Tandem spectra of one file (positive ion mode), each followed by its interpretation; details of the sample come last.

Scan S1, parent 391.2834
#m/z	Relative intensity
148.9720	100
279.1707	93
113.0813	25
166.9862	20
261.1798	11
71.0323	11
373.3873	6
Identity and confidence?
Tentative composition C24H39O4+. This scan alone may not settle the call. Much of the strong signal is not assigned to this ion. Retention 44.7 min.

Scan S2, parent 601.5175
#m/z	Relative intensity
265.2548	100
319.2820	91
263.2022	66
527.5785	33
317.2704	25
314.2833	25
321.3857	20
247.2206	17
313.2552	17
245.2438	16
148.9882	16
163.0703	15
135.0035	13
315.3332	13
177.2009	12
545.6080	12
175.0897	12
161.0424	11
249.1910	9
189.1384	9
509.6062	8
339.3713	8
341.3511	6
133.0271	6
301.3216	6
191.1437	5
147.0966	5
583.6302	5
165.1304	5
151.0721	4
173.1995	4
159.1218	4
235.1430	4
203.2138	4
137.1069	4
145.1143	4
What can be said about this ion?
Tentative composition C39H69O4+. This scan alone may not settle the call. Retention 44.8 min.

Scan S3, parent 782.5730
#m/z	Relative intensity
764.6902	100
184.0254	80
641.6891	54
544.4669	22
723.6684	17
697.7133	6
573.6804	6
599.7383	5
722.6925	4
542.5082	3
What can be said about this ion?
Tentative composition C44H81NO8P+. This scan alone may not settle the call. Much of the strong signal is not assigned to this ion. Retention 44.9 min.

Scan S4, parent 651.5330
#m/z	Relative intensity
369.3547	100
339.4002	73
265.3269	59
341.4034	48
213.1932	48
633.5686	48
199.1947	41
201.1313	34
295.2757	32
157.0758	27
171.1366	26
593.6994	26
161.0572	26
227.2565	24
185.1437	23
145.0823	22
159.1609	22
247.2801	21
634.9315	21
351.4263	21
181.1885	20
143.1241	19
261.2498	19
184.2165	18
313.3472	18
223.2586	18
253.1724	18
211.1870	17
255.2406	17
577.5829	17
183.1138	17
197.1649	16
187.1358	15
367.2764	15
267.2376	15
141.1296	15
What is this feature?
Composition C43H71O4+; not identified further. This scan alone may not settle the call. Much of the strong signal is not assigned to this ion. Retention 44.9 min.

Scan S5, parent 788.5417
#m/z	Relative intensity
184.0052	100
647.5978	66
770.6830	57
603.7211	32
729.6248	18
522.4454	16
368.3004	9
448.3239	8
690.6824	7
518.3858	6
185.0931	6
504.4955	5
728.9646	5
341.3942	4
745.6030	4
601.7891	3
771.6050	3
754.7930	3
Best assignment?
Tentative composition C42H79NO10P+. Much of the strong signal is not assigned to this ion. Retention 45.0 min.

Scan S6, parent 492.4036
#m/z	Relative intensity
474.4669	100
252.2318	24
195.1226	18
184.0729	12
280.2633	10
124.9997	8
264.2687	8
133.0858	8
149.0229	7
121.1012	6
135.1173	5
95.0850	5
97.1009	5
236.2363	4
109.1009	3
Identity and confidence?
Tentative composition C30H54NO4+. The call may need more than this one scan. Retention 45.0 min.

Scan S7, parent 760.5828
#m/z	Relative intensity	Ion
575.5748	100	C39H75O2+
183.9812	41
742.6605	22
619.6053	11	C41H79O3+
What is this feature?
Tentative composition C42H83NO8P+. (p = 0.55). Retention 45.1 min.

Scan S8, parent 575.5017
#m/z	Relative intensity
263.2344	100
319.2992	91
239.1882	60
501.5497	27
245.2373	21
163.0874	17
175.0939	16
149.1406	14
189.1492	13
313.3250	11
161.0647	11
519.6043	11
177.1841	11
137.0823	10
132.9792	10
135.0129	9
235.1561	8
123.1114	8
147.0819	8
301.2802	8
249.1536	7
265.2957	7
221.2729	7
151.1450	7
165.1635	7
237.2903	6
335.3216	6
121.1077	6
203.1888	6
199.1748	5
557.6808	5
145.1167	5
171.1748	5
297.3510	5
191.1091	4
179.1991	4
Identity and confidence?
Tentative composition C37H67O4+. Retention 45.3 min.

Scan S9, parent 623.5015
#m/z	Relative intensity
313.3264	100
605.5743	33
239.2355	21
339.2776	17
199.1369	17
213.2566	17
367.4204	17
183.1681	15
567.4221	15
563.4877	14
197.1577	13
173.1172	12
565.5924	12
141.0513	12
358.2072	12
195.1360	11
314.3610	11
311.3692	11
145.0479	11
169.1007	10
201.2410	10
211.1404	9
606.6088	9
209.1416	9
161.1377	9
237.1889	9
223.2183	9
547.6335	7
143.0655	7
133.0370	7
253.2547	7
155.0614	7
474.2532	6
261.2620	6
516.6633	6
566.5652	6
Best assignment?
Composition C41H67O4+; not identified further. This scan alone may not settle the call. Much of the strong signal is not assigned to this ion. Retention 45.3 min.

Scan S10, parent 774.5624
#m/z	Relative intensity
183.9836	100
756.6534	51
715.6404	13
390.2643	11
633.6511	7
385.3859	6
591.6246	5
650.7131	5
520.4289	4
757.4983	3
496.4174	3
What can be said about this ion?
Tentative composition C42H81NO9P+. Retention 45.4 min.

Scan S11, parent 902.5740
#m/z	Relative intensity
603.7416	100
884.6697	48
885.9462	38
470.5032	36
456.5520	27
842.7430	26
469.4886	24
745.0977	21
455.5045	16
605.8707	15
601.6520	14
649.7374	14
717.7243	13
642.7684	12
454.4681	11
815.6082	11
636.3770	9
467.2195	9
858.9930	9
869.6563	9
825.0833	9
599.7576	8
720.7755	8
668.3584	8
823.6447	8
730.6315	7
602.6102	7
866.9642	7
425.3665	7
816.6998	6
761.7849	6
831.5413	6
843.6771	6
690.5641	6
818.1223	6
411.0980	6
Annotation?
Tentative composition C47H85NO13P+. Another ion of the same compound would help confirm this. Much of the strong signal is not assigned to this ion. Retention 45.6 min.

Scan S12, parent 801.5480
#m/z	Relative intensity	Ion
219.1165	100	C17H15+
184.0019	85
783.7309	27
782.7424	19
784.5886	16
203.1807	6
741.6036	5
185.0513	4
660.7324	4
742.5857	3
Which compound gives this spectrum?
Tentative composition C48H73N4O6+. Another ion of the same compound would help confirm this. (p = 0.61). Retention 45.7 min.

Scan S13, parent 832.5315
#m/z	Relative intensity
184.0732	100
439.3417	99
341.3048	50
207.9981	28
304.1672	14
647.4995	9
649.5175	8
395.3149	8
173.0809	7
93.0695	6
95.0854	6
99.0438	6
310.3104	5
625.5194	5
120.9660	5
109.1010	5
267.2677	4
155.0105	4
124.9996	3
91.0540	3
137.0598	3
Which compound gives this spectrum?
By mass alone: 95.0854 C7H11+, 93.0695 C7H9+. Retention 45.7 min.

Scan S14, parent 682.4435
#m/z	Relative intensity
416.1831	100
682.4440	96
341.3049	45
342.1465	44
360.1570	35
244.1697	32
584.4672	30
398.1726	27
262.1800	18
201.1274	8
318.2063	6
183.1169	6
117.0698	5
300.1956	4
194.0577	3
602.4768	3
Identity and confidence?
Candidate ion formulas, none certain: C37H65NO8P+ (100% of fragment height). Top candidate: [M+H]+ of C37H64NO8P. If C37H65NO8P+: peaks explained: 584.4672 C37H62NO4+, 416.1831 C19H31NO7P+, 398.1726 C19H29NO6P+, 342.1465 C16H25NO5P+, 341.3049 C21H41O3+, 318.2063 C19H28NO3+, 300.1956 C19H26NO2+, 262.1800 C16H24NO2+, 244.1697 C16H22NO+, 201.1274 C14H17O+, 183.1169 C14H15+, 117.0698 C9H9+. Neutral losses: H3PO4 to 584.4672. Retention 45.8 min.

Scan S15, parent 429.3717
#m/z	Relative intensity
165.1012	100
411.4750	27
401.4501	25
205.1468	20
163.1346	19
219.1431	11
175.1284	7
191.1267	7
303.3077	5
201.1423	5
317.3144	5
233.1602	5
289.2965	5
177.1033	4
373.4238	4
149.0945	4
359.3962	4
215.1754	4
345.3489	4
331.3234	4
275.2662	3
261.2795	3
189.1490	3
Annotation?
Composition C29H49O2+; not identified further. This scan alone may not settle the call. Much of the strong signal is not assigned to this ion. Retention 45.9 min.

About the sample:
Sample origin: Papio anubis
Acquired on: LTQ Orbitrap Velos (Thermo Scientific)
Preparation in this study: Lipid extraction from fetal left ventricle tissue; nanoACQUITY UPLC HSS T3 reverse-phase column, positive ESI, LTQ Orbitrap Velos, m/z 200-2000.
Material: fetal cardiac tissue
Study: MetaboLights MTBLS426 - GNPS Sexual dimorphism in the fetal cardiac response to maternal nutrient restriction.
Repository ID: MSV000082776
